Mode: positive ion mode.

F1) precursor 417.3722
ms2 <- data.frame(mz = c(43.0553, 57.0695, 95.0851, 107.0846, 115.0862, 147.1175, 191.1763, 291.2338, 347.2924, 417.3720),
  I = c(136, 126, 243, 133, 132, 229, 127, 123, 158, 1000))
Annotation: Small ions: 147.1175 C11H15+, 115.0862 C5H11N2O+, 95.0851 C7H11+, 57.0695 C4H9+, 43.0553 C3H7+. No formula scored well. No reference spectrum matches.

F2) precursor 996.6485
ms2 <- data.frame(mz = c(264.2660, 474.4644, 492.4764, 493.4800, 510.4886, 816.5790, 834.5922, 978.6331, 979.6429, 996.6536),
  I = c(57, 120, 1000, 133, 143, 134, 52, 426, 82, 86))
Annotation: Likely formula C50H93NO18 ([M+H]+, ion C50H94NO18+). Likely class: Sphingolipids.
Assigned peaks: 996.6536 = precursor; 978.6331 = C50H92NO17+; 834.5922 = C44H84NO13+; 816.5790 = C44H82NO12+; 510.4886 = C32H64NO3+; 492.4764 = C32H62NO2+; 474.4644 = C32H60NO+; 264.2660 = C18H34N+
Ranked candidates for C50H93NO18 [M+H]+: CCCCCCCCCCCC=CC(O)C(COC1OC(CO)C(OC2OC(CO)C(OC3OC(CO)C(O)C(O)C3O)C(O)C2O)C(O)C1O)NC(=O)CCCCCCCCCCCCCCC 0.30; CCCCCCCCCCCCCC=CC(O)C(COC1OC(CO)C(OC2OC(CO)C(OC3OC(CO)C(O)C(O)C3O)C(O)C2O)C(O)C1O)NC(=O)CCCCCCCCCCCCC 0.03; other 0.67

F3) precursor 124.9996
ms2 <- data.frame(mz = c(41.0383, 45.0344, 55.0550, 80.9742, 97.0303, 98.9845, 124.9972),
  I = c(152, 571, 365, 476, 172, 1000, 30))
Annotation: Likely formula C2H5O4P ([M+H]+, ion C2H6O4P+).
Assigned peaks: 98.9845 = H4O4P+; 80.9742 = H2O3P+; 45.0344 = C2H5O+
Ranked candidates: O=P1(O)OCCO1 as [M+H]+ 0.39; 2-Hydroxyethyl phosphate, O=P(O)(O)OCCO as [M+H-H2O]+ 0.08; other 0.53

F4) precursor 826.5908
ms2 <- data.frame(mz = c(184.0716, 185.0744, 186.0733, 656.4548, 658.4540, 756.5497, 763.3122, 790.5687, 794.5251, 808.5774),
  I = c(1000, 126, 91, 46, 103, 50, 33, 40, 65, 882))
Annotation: Likely formula C46H84NO9P ([M+H]+, ion C46H85NO9P+).
Assigned peaks: 808.5774 = C46H83NO8P+; 790.5687 = C46H81NO7P+; 756.5497 = C42H79NO8P+; 184.0716 = C5H15NO4P+

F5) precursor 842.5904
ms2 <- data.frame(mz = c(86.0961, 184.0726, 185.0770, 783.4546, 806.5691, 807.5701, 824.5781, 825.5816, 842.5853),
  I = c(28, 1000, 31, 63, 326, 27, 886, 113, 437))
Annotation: Neutral losses: H2O to 824.5781, 2 H2O to 806.5691. No formula scored well. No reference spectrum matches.

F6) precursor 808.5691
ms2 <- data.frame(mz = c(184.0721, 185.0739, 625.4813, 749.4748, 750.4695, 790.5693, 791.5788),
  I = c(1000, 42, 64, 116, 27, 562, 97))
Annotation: Likely formula C42H82NO11P ([M+H]+, ion C42H83NO11P+). Likely class: Glycerophospholipids.
Assigned peaks: 184.0721 = C5H15NO4P+
Ranked candidates for C42H82NO11P [M+H]+: CCCCCCCCCCCCCCCC(=O)OCC(COP(=O)([O-])OCC[N+](C)(C)C)OC(=O)CCCCCCCC1OOC(CCCCCCCC)O1 0.44; other 0.56

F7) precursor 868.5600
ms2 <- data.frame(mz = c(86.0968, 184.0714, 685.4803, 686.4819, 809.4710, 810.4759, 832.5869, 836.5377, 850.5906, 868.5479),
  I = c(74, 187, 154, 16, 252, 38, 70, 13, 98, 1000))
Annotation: Neutral losses: HCl to 832.5869. Small ions: 86.0968 C5H12N+. No formula scored well. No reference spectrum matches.

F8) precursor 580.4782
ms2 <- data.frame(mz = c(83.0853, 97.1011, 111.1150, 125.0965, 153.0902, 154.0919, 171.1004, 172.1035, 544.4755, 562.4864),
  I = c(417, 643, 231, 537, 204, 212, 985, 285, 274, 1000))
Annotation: Small ions: 125.0965 C8H13O+, 97.1011 C7H13+, 83.0853 C6H11+. No formula scored well. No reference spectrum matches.

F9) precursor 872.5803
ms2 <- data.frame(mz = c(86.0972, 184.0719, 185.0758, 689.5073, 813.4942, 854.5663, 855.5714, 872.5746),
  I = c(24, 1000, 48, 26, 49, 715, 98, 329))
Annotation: Probably PC 42:9;O, C50H82NO9P, as [M+H]+.
Assigned peaks: 872.5746 = precursor; 854.5663 = C50H81NO8P+; 184.0719 = C5H15NO4P+

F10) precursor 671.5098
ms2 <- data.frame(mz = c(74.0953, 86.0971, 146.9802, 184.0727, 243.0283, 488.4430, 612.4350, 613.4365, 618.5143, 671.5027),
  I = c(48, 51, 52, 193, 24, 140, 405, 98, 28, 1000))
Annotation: A weak lead: SM 30:0;O2, C35H73N2O6P, [M+Na]+.
Assigned peaks: 671.5027 = precursor; 612.4350 = C32H64NNaO6P+; 86.0971 = C5H12N+; 74.0953 = C4H12N+

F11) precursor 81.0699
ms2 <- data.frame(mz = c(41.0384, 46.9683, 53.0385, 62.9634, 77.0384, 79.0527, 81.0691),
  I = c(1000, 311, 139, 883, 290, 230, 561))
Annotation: Ion formula C6H9+; adduct and structure open. May be an in-source fragment.

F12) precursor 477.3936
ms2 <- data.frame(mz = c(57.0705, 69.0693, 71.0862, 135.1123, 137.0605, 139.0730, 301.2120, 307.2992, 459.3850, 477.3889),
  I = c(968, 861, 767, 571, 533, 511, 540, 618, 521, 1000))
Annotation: Neutral losses: H2O to 459.3850. Small ions: 71.0862 C5H11+, 69.0693 C5H9+, 57.0705 C4H9+. No formula scored well. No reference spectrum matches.

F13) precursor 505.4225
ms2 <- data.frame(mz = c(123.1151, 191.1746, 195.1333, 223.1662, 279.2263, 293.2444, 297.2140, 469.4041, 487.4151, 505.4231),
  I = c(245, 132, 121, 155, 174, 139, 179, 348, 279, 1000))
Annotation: Neutral losses: 2 H2O to 469.4041. Formula candidates: C30H58NaO4+ 0.09. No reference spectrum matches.

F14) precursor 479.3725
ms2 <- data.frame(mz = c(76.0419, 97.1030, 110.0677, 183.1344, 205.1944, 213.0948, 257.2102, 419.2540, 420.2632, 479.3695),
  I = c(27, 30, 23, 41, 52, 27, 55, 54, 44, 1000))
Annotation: Tentative composition C29H51O5+.

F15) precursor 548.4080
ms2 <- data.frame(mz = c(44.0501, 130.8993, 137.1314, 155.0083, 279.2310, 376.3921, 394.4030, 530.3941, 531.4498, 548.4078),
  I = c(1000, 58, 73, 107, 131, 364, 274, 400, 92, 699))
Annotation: Probably LPE O-24:2, C29H58NO6P, as [M+H]+.
Assigned peaks: 548.4078 = precursor; 530.3941 = C29H57NO5P+; 394.4030 = C26H52NO+; 376.3921 = C26H50N+; 279.2310 = C18H31O2+; 137.1314 = C10H17+; 44.0501 = C2H6N+

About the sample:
Source: Homo sapiens
MS platform: 6545 Q-TOF LC/MS
Data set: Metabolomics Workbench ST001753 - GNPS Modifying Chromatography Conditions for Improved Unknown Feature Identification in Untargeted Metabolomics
Keywords: GNPS
